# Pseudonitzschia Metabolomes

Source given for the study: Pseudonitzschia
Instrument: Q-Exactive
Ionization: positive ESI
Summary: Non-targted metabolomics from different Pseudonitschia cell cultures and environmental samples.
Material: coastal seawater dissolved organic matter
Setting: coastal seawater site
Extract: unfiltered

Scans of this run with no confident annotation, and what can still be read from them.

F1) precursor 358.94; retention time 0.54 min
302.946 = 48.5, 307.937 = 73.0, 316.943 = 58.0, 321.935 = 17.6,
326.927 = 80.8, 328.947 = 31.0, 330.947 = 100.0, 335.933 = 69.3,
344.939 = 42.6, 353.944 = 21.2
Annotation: Reads as inorganic or metal-containing ion. (p = 0.65)

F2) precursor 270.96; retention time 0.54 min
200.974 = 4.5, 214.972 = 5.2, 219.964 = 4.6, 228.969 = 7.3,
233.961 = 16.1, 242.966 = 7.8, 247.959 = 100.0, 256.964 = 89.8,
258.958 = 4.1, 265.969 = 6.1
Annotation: Reads as inorganic or metal-containing ion. (p = 0.80)

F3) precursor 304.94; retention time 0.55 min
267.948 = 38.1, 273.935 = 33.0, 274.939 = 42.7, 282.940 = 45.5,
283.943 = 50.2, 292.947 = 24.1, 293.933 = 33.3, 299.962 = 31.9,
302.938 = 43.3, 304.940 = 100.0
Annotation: Reads as inorganic or metal-containing ion. (p = 0.65)
